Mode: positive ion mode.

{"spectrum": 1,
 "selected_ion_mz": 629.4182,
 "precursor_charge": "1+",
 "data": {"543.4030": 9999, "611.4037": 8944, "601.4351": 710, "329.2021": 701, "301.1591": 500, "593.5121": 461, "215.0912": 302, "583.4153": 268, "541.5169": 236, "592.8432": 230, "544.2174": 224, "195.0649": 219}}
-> The ion is C41H57O5+. This scan alone may not settle the call. Elutes at 17.9 min.

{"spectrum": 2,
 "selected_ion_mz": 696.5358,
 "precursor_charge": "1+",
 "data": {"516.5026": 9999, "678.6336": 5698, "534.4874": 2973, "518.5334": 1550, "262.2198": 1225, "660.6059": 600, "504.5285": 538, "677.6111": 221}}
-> Reads as inorganic or metal-containing ion. This scan alone may not settle the call. Confidence 0.78. Elutes at 18.0 min.

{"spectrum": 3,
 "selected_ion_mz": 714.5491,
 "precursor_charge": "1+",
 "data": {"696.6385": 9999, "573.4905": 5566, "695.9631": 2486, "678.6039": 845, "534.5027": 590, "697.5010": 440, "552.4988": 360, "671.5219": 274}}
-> Best ion formula, uncertain: C40H76NO9+. This scan alone may not settle the call. Much of the strong signal is not assigned to this ion. Elutes at 18.0 min.

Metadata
Source given for the study: soil microbial community
Acquired on: LTQ Orbitrap Velos Pro
Preparation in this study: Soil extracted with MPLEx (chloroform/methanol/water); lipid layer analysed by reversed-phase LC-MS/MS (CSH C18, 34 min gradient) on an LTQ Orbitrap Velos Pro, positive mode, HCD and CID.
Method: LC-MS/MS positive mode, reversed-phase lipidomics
Time: 10 min after wet-up
Treatment: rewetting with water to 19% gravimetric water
Material: arid grassland soil
Title: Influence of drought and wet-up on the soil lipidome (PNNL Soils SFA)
Keywords: soil lipidomics, drought, wet-up
Repository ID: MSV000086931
